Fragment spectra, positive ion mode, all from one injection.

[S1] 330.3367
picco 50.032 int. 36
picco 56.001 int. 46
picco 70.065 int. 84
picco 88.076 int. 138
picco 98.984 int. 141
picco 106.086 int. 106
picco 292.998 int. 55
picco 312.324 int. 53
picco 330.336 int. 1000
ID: Ion formula C20H44NO2+; adduct and structure open. It comes off at 4.5 min.
Fragment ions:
  312.324 = C20H42NO+ (H2O lost)
  330.336 = precursor

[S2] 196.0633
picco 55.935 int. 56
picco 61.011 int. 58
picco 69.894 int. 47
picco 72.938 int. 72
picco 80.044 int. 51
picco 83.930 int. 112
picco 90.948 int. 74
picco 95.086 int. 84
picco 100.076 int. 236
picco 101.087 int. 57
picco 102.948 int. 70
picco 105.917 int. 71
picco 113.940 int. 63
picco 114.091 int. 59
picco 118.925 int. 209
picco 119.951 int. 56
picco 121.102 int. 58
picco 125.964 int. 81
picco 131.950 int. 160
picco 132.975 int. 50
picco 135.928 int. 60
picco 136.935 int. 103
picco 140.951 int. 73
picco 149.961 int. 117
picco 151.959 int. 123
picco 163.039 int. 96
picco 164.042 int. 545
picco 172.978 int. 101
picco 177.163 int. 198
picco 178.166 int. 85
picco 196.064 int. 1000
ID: Ion formula probably C6H14NO4S+. A better scan would help confirm this. Much of the strong signal is not assigned to this ion. It comes off at 4.7 min.

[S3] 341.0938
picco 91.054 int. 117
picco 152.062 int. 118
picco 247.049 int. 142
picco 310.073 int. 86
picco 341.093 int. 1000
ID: Ion formula probably C19H18O4P+. It comes off at 4.7 min.
Fragment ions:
  91.054 = C7H7+
  152.062 = C12H8+•
  310.073 = C18H15O3P+•
  341.093 = precursor

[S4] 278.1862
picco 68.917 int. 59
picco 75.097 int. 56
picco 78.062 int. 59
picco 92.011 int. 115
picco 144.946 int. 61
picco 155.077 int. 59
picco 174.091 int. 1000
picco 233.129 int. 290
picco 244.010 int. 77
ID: Ion formula probably C15H24N3O2+. It comes off at 5.2 min.
Fragment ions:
  174.091 = C11H12NO+ (C4H12N2O lost)
  233.129 = C13H17N2O2+ (C2H7N lost)

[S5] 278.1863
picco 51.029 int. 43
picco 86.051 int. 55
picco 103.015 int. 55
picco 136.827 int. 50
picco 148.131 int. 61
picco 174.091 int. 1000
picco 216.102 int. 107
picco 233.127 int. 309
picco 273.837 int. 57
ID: Mass differences fit C2H7N to 233.127. Tentative formulas, best first: C15H24N3O2+ 0.24. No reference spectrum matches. It comes off at 5.5 min.

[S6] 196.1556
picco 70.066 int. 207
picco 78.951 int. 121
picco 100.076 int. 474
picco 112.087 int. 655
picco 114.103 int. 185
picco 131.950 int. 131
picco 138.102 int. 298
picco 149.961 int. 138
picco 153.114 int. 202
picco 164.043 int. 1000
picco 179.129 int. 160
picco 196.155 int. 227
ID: Ion formula probably C9H18N5+. It comes off at 6.5 min.

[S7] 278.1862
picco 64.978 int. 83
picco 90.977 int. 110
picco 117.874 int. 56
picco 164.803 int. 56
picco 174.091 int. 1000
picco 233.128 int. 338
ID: Ion formula probably C15H24N3O2+. It comes off at 6.7 min.
Fragment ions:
  174.091 = C11H12NO+ (C4H12N2O lost)
  233.128 = C13H17N2O2+ (C2H7N lost)

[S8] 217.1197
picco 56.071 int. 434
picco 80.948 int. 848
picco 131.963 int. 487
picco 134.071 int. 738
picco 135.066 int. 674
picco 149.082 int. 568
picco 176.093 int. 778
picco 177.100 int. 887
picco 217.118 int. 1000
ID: Ion formula probably C10H13N6+. It comes off at 7.2 min.
Fragment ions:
  134.071 = C7H8N3+ (C3H5N3 lost)
  135.066 = C6H7N4+ (C4H6N2 lost)
  149.082 = C7H9N4+ (C3H4N2 lost)
  176.093 = C8H10N5+ (C2H3N lost)
  177.100 = C8H11N5+•
  217.118 = precursor

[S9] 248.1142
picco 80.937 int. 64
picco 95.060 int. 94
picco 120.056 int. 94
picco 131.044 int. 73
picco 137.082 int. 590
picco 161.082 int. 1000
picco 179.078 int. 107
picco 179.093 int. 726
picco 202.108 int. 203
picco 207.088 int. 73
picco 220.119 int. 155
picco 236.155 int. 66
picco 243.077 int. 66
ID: Ion formula probably C11H14N5O2+. It comes off at 7.5 min.
Fragment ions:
  95.060 = C5H7N2+ (C6H7N3O2 lost)
  120.056 = C6H6N3+ (C5H8N2O2 lost)
  137.082 = C6H9N4+ (C5H5NO2 lost)
  161.082 = C8H9N4+ (C3H5NO2 lost)
  179.093 = C8H11N4O+ (C3H3NO lost)
  202.108 = C10H12N5+ (CH2O2 lost)
  207.088 = C9H11N4O2+ (C2H3N lost)
  220.119 = C10H14N5O+ (CO lost)

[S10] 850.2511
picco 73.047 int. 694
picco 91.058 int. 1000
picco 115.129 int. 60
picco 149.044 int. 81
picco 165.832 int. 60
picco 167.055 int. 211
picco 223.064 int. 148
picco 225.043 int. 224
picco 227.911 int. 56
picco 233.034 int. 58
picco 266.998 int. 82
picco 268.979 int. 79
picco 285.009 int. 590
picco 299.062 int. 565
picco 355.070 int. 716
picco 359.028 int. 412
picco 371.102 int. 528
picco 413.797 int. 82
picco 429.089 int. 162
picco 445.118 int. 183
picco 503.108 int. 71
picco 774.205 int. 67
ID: Reads as siloxane background ion. It comes off at 7.6 min.

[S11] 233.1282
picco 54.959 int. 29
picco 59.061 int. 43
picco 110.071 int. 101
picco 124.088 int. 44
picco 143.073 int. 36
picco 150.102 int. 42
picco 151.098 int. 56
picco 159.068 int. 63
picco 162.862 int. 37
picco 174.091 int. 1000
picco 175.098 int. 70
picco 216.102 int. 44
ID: Tentatively Melatonin, COc1ccc2[nH]cc(CCNC(C)=O)c2c1 (C13H16N2O2, [M+H]+). Class: Indoles and derivatives. It comes off at 7.6 min.
Fragment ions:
  59.061 = C2H7N2+ (C11H10O2 lost)
  174.091 = C11H12NO+ (C2H5NO lost)
  216.102 = C13H14NO2+ (NH3 lost)
Ranked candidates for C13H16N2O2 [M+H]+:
  0.69 Melatonin, COc1ccc2[nH]cc(CCNC(C)=O)c2c1
  0.31 not listed

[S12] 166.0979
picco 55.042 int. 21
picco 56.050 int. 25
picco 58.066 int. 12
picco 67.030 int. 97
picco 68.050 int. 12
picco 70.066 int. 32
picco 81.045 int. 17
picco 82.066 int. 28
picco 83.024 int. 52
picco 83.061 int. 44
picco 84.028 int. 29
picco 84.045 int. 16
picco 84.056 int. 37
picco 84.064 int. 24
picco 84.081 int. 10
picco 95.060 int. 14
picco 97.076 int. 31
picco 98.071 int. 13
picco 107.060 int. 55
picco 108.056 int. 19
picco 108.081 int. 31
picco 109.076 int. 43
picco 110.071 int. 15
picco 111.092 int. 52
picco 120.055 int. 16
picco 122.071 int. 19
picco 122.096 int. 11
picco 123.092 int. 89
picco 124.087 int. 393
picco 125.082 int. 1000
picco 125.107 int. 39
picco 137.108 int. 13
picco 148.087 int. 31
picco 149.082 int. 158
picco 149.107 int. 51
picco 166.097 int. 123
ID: Ion formula probably C8H12N3O+. A better scan would help confirm this. It comes off at 7.7 min.

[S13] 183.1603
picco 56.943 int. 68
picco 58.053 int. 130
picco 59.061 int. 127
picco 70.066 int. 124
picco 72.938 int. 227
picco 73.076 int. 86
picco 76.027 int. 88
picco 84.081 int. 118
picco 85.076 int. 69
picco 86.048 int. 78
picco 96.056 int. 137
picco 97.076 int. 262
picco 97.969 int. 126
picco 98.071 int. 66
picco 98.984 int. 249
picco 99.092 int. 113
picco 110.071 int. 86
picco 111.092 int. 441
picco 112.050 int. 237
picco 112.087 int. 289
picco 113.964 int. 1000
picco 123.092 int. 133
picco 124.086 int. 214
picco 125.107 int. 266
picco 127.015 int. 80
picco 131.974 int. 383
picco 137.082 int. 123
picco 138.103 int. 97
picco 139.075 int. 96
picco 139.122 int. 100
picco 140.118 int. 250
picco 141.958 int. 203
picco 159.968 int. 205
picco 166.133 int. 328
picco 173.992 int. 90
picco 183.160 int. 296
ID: Likely formula C9H18N4 ([M+H]+, ion C9H19N4+). It comes off at 7.7 min.
Fragment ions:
  59.061 = C2H7N2+ (C7H12N2 lost)
  70.066 = C4H8N+ (C5H11N3 lost)
  73.076 = C3H9N2+ (C6H10N2 lost)
  84.081 = C5H10N+ (C4H9N3 lost)
  85.076 = C4H9N2+ (C5H10N2 lost)
  96.056 = C4H6N3+ (C5H13N lost)
  97.076 = C5H9N2+ (C4H10N2 lost)
  98.071 = C4H8N3+ (C5H11N lost)
  99.092 = C5H11N2+ (C4H8N2 lost)
  110.071 = C5H8N3+ (C4H11N lost)
  111.092 = C6H11N2+ (C3H8N2 lost)
  112.087 = C5H10N3+ (C4H9N lost)
  123.092 = C7H11N2+ (C2H8N2 lost)
  124.086 = C6H10N3+ (C3H9N lost)
  125.107 = C7H13N2+ (C2H6N2 lost)
  138.103 = C7H12N3+ (C2H7N lost)
  139.122 = C8H15N2+ (CH4N2 lost)
  140.118 = C7H14N3+ (C2H5N lost)
  166.133 = C9H16N3+ (NH3 lost)
  183.160 = precursor

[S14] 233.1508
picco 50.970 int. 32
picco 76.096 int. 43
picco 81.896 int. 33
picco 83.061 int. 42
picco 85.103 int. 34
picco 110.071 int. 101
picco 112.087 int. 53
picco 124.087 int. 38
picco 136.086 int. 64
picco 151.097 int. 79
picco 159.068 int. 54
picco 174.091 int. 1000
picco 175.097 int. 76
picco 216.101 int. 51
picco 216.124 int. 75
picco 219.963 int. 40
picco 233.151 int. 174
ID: Ion formula probably C11H17N6+. This spectrum alone may not be enough to confirm it. It comes off at 7.9 min.
Fragment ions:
  83.061 = C4H7N2+ (C7H10N4 lost)
  110.071 = C5H8N3+ (C6H9N3 lost)
  112.087 = C5H10N3+ (C6H7N3 lost)
  136.086 = C7H10N3+ (C4H7N3 lost)
  151.097 = C7H11N4+ (C4H6N2 lost)
  174.091 = C9H10N4+•
  216.124 = C11H14N5+ (NH3 lost)
  233.151 = precursor

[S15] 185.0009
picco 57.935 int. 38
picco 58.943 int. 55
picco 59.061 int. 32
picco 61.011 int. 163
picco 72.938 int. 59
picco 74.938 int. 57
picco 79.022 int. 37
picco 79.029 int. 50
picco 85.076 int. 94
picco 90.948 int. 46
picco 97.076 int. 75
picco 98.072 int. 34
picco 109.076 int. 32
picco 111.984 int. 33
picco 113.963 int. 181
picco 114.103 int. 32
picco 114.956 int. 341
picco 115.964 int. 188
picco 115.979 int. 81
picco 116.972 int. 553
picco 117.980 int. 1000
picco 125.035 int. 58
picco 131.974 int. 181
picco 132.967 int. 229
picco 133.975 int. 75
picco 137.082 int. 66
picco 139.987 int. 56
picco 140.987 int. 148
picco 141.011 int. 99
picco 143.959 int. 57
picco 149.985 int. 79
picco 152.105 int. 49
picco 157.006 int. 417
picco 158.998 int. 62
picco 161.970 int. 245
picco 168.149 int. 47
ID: Reads as inorganic or metal-containing ion. It comes off at 8.0 min.

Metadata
Instrument: LTQ Orbitrap
Preparation in this study: Pure compounds analysed by LC-MS/MS on an LTQ Orbitrap in positive ion mode.
Sample: material: pure plant-isolated natural compound; run type: standard; method: LTQ Orbitrap, positive mode
Project: MSMS-Chooser-[PF078-Stds-01]
MassIVE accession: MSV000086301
